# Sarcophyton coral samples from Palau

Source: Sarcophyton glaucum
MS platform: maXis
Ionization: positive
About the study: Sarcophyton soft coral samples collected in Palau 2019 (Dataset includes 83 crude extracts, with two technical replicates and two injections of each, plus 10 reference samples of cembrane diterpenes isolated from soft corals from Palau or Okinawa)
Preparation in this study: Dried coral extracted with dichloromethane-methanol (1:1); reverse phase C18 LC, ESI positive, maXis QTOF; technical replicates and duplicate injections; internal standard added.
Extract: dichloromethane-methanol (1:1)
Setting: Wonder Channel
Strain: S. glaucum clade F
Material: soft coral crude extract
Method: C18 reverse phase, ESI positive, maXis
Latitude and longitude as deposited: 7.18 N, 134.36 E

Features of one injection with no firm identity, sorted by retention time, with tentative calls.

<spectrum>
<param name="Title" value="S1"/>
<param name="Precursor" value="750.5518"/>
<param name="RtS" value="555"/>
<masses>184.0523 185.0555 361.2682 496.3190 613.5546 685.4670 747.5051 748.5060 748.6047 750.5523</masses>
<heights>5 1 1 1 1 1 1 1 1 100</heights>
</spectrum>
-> Likely the lipid HexCer 35:2;O3 (C41H77NO9, [M+Na]+). Another ion of the same compound would help confirm this. (p = 0.73).
Peaks: m/z 184.0523 C12H8O2+•; m/z 613.5546 C39H74NaO3+; m/z 750.5523 C41H77NNaO9+ (precursor)

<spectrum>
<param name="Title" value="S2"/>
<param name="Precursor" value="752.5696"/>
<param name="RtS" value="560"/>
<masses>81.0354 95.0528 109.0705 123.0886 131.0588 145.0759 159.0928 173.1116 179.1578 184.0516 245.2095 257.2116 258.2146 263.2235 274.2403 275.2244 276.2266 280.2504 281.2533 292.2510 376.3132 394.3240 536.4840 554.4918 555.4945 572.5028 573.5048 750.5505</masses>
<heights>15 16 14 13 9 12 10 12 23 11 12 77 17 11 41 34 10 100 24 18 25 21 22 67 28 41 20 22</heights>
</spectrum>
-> Best ion formula, uncertain: C43H78NO9+. Another ion of the same compound would help confirm this.

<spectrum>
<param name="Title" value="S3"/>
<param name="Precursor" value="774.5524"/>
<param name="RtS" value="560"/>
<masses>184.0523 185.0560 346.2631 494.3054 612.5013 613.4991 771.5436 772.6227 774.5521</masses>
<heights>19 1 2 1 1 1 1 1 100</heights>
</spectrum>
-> Likely the lipid HexCer 37:4;O3 (C43H77NO9, [M+Na]+). This scan alone may not settle the call. (p = 0.77).
Peaks: m/z 184.0523 C12H8O2+•; m/z 774.5521 C43H77NNaO9+ (precursor)

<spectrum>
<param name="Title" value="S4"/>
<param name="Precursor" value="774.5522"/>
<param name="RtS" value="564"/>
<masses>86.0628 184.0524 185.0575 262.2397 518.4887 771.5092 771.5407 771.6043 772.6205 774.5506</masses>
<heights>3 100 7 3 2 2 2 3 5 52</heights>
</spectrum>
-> Likely the lipid HexCer 37:4;O3 (C43H77NO9, [M+Na]+). This scan alone may not settle the call. (p = 0.72).
Peaks: m/z 184.0524 C12H8O2+•; m/z 774.5506 C43H77NNaO9+ (precursor)

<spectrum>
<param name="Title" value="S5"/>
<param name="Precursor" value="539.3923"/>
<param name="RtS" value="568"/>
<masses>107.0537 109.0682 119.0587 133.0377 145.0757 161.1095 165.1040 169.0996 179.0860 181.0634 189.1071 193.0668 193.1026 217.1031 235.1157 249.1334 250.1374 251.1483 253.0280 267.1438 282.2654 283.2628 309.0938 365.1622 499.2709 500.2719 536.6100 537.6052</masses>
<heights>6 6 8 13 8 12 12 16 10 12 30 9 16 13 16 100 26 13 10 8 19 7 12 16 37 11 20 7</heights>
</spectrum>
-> Fragments with one fitting formula: 145.0757 C9H9N2+.

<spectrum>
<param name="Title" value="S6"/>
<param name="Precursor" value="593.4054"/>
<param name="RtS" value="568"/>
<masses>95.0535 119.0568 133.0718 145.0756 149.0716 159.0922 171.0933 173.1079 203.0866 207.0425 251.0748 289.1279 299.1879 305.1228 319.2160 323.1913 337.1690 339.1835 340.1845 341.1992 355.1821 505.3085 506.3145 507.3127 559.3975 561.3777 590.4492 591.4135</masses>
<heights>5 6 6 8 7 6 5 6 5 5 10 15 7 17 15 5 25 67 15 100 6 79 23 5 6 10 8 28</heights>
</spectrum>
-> Fragments with one fitting formula: 173.1079 C11H13N2+, 159.0922 C10H11N2+, 145.0756 C9H9N2+.

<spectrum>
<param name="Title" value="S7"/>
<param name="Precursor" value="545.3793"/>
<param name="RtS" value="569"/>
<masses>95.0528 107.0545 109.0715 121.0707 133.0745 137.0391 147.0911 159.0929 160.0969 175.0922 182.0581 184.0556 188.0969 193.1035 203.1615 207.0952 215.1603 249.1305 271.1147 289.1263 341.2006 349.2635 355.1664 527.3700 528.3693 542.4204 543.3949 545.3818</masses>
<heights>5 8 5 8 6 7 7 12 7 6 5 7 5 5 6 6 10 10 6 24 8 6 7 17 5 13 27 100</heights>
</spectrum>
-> Fragments with one fitting formula: 160.0969 C7H14NO3+.

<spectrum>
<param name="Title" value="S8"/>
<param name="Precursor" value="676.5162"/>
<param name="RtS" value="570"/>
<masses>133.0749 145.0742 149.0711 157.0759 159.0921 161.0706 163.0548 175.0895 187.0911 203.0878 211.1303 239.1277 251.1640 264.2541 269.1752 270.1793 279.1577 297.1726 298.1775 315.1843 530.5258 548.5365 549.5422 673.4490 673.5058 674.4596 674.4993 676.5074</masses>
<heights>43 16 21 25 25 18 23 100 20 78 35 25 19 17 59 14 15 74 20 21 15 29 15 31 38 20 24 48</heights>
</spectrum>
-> Fragments with one fitting formula: 159.0921 C10H11N2+, 157.0759 C10H9N2+.

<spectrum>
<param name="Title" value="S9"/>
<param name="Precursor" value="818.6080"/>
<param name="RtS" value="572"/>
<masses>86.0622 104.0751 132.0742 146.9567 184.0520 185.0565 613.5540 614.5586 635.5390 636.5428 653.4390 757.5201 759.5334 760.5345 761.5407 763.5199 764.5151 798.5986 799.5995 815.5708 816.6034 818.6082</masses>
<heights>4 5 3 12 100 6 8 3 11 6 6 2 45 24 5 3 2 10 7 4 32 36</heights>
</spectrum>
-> Neutral losses: HF to 798.5986, C3H9N to 759.5334.

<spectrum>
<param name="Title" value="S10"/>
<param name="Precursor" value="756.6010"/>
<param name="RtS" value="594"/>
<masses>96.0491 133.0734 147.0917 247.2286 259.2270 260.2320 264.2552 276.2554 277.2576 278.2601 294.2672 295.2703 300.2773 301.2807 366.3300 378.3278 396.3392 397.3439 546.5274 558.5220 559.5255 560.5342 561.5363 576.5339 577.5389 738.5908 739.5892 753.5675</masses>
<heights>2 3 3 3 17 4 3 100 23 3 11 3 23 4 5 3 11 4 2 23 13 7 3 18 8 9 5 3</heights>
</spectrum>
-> Best ion formula, uncertain: C43H82NO9+. This scan alone may not settle the call.

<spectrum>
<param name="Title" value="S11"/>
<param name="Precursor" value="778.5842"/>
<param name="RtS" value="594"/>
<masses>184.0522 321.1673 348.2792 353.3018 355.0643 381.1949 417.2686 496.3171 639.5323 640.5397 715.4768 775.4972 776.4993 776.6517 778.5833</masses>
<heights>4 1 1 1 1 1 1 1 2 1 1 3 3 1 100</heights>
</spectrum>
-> Best ion formula, uncertain: C43H81NNaO9+. Another ion of the same compound would help confirm this.

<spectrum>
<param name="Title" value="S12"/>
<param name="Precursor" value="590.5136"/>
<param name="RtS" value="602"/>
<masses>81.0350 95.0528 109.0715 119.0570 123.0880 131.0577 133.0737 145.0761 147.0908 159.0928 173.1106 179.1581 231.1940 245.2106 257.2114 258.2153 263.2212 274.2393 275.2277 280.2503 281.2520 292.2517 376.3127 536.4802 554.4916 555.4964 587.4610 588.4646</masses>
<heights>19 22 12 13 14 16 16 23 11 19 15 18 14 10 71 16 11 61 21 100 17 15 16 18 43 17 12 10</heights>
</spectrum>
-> Neutral losses: 2 H2O to 554.4916, 3 H2O to 536.4802. Fragments with one fitting formula: 145.0761 C9H9N2+.

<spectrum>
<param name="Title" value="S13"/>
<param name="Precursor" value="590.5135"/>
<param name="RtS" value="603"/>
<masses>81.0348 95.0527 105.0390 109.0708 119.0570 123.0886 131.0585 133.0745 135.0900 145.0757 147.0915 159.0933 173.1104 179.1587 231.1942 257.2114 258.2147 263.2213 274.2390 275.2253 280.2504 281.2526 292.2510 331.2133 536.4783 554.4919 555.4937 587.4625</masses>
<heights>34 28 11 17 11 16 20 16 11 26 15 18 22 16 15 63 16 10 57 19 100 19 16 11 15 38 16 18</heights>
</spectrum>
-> Neutral losses: 2 H2O to 554.4919. Fragments with one fitting formula: 145.0757 C9H9N2+.

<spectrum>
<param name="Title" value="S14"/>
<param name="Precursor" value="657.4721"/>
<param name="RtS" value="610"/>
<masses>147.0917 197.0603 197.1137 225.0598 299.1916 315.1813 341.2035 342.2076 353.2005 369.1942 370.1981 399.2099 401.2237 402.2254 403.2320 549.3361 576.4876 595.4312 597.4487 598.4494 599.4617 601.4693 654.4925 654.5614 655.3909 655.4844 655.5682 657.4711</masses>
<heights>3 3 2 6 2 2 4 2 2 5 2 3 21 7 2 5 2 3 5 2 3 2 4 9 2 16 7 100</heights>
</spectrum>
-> Neutral losses: C2H4O2 to 597.4487.

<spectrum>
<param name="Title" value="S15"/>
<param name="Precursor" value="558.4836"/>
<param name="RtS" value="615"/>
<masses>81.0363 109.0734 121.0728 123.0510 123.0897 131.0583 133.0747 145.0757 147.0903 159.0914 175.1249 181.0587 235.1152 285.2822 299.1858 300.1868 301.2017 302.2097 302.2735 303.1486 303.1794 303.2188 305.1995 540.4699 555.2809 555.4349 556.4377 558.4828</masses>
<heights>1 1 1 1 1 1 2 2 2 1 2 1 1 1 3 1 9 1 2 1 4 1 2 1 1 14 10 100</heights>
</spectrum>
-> Fragments with one fitting formula: 159.0914 C10H11N2+, 145.0757 C9H9N2+.

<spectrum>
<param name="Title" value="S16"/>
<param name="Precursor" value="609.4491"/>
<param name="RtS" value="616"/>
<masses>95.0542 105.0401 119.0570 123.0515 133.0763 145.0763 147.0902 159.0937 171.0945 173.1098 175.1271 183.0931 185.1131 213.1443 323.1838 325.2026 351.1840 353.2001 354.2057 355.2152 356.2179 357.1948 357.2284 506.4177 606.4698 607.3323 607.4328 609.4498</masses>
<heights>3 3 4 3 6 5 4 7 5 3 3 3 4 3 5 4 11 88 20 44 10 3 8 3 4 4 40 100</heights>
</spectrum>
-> Fragments with one fitting formula: 145.0763 C9H9N2+, 133.0763 C8H9N2+.

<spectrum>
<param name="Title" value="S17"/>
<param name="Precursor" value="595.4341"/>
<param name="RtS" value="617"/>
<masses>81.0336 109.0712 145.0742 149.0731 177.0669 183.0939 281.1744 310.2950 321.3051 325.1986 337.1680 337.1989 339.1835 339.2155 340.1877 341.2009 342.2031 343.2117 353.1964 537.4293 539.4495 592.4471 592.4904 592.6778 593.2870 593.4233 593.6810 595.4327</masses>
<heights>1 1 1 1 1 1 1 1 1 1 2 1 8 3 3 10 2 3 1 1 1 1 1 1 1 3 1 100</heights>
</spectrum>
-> Fragments with one fitting formula: 81.0336 C5H5O+.

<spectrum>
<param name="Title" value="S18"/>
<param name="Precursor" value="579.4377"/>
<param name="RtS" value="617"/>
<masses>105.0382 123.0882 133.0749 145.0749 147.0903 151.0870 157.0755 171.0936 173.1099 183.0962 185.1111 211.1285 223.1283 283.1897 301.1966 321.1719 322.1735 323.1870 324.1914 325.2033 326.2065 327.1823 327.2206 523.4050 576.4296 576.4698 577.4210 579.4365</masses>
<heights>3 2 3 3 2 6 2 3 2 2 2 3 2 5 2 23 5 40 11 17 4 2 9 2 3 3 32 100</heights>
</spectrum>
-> Fragments with one fitting formula: 157.0755 C10H9N2+, 151.0870 C8H11N2O+.

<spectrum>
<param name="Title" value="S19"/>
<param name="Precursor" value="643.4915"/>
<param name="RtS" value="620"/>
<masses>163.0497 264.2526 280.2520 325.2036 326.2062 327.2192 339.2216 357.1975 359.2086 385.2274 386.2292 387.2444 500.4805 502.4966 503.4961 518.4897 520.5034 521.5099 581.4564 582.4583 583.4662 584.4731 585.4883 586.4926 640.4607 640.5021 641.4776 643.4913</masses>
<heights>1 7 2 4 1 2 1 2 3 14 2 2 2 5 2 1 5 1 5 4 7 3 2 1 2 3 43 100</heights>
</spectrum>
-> Best ion formula, uncertain: C38H68NaO6+. This scan alone may not settle the call.
